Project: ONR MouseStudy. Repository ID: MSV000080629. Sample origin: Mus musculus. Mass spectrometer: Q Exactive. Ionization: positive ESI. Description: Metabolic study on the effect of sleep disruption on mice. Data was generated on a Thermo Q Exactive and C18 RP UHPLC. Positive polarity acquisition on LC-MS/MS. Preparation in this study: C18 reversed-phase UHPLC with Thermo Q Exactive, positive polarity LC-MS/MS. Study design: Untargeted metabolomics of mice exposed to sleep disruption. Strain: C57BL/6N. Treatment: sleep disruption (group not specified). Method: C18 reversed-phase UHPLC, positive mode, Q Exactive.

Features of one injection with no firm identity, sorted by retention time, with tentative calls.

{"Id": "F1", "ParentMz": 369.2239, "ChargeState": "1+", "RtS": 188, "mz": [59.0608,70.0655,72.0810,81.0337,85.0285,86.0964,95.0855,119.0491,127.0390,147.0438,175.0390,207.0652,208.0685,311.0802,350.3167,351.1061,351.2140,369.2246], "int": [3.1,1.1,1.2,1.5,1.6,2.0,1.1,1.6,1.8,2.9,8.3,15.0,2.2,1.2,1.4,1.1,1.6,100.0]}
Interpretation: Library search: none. No confident formula. Losses from the precursor: H2O to 351.2140. Fragments with one fitting formula: 95.0855 C7H11+, 86.0964 C5H12N+, 85.0285 C4H5O2+, 72.0810 C4H10N+, 70.0655 C4H8N+, 59.0608 C2H7N2+.

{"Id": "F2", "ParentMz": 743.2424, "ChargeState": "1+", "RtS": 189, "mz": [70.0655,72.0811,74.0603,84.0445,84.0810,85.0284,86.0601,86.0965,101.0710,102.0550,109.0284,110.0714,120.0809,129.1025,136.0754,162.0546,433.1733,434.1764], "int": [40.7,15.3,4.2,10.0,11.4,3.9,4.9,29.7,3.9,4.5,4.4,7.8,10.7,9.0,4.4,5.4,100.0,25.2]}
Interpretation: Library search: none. No confident formula. Fragments with one fitting formula: 129.1025 C6H13N2O+, 120.0809 C8H10N+, 86.0965 C5H12N+, 84.0810 C5H10N+, 84.0445 C4H6NO+, 72.0811 C4H10N+, 70.0655 C4H8N+. Possible markers: 86.0965 (leucine or isoleucine immonium), 70.0655 (proline immonium).

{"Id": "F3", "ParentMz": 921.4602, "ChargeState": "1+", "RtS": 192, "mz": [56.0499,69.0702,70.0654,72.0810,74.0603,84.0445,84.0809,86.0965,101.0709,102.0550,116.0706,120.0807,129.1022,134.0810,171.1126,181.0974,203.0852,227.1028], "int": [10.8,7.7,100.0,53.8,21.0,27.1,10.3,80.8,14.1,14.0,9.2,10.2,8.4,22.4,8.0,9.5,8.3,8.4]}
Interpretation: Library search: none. No confident formula. Fragments with one fitting formula: 134.0810 C5H12NO3+, 102.0550 C4H8NO2+, 101.0709 C4H9N2O+, 86.0965 C5H12N+, 84.0445 C4H6NO+, 74.0603 C3H8NO+, 72.0810 C4H10N+, 70.0654 C4H8N+. Possible markers: 86.0965 (leucine or isoleucine immonium), 84.0445 (glutamate or glutamine fragment), 70.0654 (proline immonium).

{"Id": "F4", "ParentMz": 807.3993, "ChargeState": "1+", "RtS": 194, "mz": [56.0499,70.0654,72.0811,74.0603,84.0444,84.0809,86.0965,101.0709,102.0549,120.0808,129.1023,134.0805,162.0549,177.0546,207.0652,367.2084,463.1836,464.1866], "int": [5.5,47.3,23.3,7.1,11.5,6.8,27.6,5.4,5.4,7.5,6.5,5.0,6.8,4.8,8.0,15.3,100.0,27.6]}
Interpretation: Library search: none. No confident formula. Fragments with one fitting formula: 120.0808 C8H10N+, 86.0965 C5H12N+, 84.0809 C5H10N+, 84.0444 C4H6NO+, 74.0603 C3H8NO+, 72.0811 C4H10N+, 70.0654 C4H8N+, 56.0499 C3H6N+. Possible markers: 86.0965 (leucine or isoleucine immonium), 70.0654 (proline immonium).

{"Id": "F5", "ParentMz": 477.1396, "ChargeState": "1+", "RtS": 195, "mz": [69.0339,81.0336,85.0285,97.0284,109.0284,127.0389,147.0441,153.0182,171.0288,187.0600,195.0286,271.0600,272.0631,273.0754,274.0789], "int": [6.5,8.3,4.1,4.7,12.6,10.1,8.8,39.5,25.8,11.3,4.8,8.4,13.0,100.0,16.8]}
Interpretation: [M+H]+ of C23H24O11; a weak lead is CC(=O)OCC1OC(Oc2cc(O)c3c(c2)OC(c2ccc(O)cc2)CC3=O)C(O)C(O)C1O or something close to it. Likely class: Flavonoids.
Candidates for C23H24O11 [M+H]+, with the chance of each: CC(=O)OCC1OC(Oc2cc(O)c3c(c2)OC(c2ccc(O)cc2)CC3=O)C(O)C(O)C1O: 0.11; other: 0.89

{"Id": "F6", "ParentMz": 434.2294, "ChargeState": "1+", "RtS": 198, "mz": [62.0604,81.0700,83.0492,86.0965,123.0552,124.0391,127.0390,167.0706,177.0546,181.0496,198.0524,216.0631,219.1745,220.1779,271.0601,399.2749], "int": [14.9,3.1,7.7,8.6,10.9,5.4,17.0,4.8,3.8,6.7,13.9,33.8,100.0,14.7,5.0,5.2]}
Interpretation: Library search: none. No confident formula. Fragments with one fitting formula: 86.0965 C5H12N+, 62.0604 C2H8NO+.

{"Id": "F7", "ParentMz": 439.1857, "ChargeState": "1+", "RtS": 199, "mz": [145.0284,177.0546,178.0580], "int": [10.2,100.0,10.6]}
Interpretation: Best ion formula, uncertain: C24H27N2O6+. Likely class: Cinnamic acids and derivatives. Another ion of the same compound would help confirm this.

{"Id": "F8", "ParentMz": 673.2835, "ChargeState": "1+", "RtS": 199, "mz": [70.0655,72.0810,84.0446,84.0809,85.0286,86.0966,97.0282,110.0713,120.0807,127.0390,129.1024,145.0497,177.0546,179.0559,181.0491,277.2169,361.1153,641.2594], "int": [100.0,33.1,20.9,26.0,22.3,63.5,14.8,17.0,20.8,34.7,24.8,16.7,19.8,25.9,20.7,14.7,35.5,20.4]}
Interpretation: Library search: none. No confident formula. Losses from the precursor: CH4O to 641.2594. Fragments with one fitting formula: 120.0807 C8H10N+, 86.0966 C5H12N+, 85.0286 C4H5O2+, 84.0809 C5H10N+, 84.0446 C4H6NO+, 72.0810 C4H10N+, 70.0655 C4H8N+. Possible markers: 120.0807 (phenylalanine immonium), 86.0966 (leucine or isoleucine immonium), 84.0809 (lysine or pipecolate immonium).
